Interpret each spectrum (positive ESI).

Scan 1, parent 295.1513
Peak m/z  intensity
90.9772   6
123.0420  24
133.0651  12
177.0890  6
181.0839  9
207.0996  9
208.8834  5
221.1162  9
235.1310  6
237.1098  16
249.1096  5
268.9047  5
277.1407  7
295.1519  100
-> Neutral losses: C2H6O to 249.1096, C2H4O2 to 235.1310.

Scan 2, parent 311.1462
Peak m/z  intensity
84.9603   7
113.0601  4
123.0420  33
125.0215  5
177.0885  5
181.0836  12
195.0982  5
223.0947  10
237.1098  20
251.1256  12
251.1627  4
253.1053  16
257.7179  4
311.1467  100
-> Ion formula probably C14H24NaO6+. The call may need more than this one scan. Confidence 0.51.
Fragment ions: 311.1467 = C14H24NaO6+ (precursor); 253.1053 = C11H18NaO5+ (C3H6O lost); 223.0947 = C10H16NaO4+ (C4H8O2 lost); 181.0836 = C8H14NaO3+ (C6H10O3 lost); 125.0215 = C4H6NaO3+ (C10H18O3 lost); 123.0420 = C5H8NaO2+ (C9H16O4 lost); 113.0601 = C6H9O2+ (C8H15NaO4 lost)

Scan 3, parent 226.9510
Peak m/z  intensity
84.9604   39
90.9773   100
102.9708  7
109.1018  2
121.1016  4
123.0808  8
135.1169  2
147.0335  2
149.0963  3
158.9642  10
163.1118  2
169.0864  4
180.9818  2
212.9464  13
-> Likely inorganic or metal-containing ion. Confidence 0.80.

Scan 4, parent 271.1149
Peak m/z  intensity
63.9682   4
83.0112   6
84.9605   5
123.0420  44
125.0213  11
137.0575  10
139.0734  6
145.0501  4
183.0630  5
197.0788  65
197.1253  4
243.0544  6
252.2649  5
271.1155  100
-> Ion formula probably C11H20NaO6+. Confidence 0.52.
Fragment ions: 271.1155 = C11H20NaO6+ (precursor); 197.0788 = C8H14NaO4+ (C3H6O2 lost); 183.0630 = C7H12NaO4+ (C4H8O2 lost); 145.0501 = C6H9O4+ (C5H11NaO2 lost); 139.0734 = C6H12NaO2+ (C5H8O4 lost); 137.0575 = C6H10NaO2+ (C5H10O4 lost); 125.0213 = C4H6NaO3+ (C7H14O3 lost); 123.0420 = C5H8NaO2+ (C6H12O4 lost); 83.0112 = C2H4NaO2+ (C9H16O4 lost)

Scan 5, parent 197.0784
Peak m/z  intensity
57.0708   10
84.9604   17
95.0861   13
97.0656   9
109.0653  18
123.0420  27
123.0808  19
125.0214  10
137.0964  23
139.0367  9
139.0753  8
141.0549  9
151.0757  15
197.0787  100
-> Ion formula probably C8H14NaO4+. Confidence 0.51.
Fragment ions: 197.0787 = C8H14NaO4+ (precursor); 141.0549 = C7H9O3+ (CH5NaO lost); 139.0753 = C8H11O2+ (H3NaO2 lost); 139.0367 = C5H8NaO3+ (C3H6O lost); 125.0214 = C4H6NaO3+ (C4H8O lost); 123.0808 = C8H11O+ (H3NaO3 lost); 123.0420 = C5H8NaO2+ (C3H6O2 lost); 109.0653 = C7H9O+ (CH5NaO3 lost); 97.0656 = C6H9O+ (C2H5NaO3 lost); 95.0861 = C7H11+ (CH3NaO4 lost); 57.0708 = C4H9+ (C4H5NaO4 lost)

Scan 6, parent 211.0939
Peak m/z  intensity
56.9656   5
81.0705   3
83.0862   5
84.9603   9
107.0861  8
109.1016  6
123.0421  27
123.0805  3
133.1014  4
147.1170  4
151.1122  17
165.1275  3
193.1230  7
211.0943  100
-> Ion formula probably C9H16NaO4+. The call may need more than this one scan. Confidence 0.60.
Fragment ions: 211.0943 = C9H16NaO4+ (precursor); 123.0805 = C8H11O+ (CH5NaO3 lost); 123.0421 = C5H8NaO2+ (C4H8O2 lost); 109.1016 = C8H13+ (CH3NaO4 lost); 107.0861 = C8H11+ (CH5NaO4 lost); 83.0862 = C6H11+ (C3H5NaO4 lost); 81.0705 = C6H9+ (C3H7NaO4 lost)

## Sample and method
Mass spectrometer: Q Exactive
Preparation in this study: Chemical standards in 96-well plate, positive mode MS/MS on a Q Exactive.
Method: positive mode, Q Exactive
Run type: standard
Dataset: MSMS-Chooser - GNPS00003
